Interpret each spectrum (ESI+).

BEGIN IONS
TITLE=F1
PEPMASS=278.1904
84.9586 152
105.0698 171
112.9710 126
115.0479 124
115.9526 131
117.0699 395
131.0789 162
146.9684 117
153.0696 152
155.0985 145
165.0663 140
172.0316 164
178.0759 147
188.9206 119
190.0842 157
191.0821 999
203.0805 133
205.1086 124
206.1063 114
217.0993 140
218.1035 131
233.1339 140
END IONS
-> Composition C20H24N+; not identified further. Much of the strong signal is not assigned to this ion. It comes off at 91 s.

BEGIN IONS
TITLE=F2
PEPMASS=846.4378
119.0856 377 C9H11+
120.1009 72 C5H14NO2+
147.0719 73
215.1586 77
281.1331 81 C22H17+
327.7791 85
397.1972 90 C31H25+
415.2128 329 C24H31O6+
415.2939 90
416.2182 155
430.9789 98
432.0153 69
432.2366 138 C24H34NO6+
436.3188 73
437.1924 999 C33H25O+
438.1968 76
447.2025 80 C24H31O8+
453.1626 72 C36H21+
558.6576 88
570.1807 81
663.0066 87
677.8297 71
END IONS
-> Best ion formula, uncertain: C48H64NO12+. This ion alone may not settle the call. (p = 0.73). It comes off at 372 s.

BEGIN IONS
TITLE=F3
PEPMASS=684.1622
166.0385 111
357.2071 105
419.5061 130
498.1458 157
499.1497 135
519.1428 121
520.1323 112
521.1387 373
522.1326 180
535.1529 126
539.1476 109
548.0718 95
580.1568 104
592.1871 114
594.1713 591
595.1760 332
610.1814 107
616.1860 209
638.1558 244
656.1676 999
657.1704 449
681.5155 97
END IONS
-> Losses from the precursor: CO to 656.1676, CH2O2 to 638.1558. No confident formula. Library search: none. It comes off at 384 s.

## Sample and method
Organism: Mus musculus
Instrument: maXis
Sample metadata: extract: ethanol-water (9:1); health: healthy; method: extraction ethanol-water (9:1); C18 positive ESI; sex: female; genotype: specific pathogen free
Title: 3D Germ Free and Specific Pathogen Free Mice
